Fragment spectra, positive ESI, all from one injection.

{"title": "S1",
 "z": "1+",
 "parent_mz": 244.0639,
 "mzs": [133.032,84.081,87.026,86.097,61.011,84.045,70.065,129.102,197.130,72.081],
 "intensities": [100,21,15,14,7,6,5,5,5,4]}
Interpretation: Likely formula C10H13NO4S ([M+H]+, ion C10H14NO4S+). This scan alone may not settle the call. Retention time: 52 s.
Peak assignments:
- 133.032: C5H9O2S+
- 87.026: C4H7S+
- 84.081: C5H10N+
- 84.045: C4H6NO+
- 72.081: C4H10N+
- 70.065: C4H8N+
- 61.011: C2H5S+

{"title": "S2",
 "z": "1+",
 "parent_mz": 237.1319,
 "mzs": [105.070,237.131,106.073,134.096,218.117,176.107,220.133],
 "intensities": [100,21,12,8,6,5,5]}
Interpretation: The ion is C13H18NO3+. What was isolated is the M+1 isotope of that ion. Retention time: 51 s.

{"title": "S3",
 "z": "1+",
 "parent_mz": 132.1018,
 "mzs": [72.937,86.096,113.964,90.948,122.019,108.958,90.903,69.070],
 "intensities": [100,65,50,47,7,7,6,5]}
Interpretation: Likely formula C6H13NO2 ([M+H]+, ion C6H14NO2+). Some main peaks are unassigned, so the spectrum may be mixed. Retention time: 52 s.

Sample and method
Organism: Mus musculus
Mass spectrometer: Q Exactive
Preparation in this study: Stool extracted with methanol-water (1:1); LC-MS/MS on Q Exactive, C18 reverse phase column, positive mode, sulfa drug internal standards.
Material: stool
Strain: C57BL/6N
Method: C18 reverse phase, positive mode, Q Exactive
Treatment: MV
Latitude and longitude as deposited: 42.06 N, 87.67 W
Sleep: sleep deprivation
Extract: methanol-water (1:1)
Time: post stress
Data set: ONR Primary - Stool
Tags: sleep, GNPS, ONR, Stool, Metabolomics
Repository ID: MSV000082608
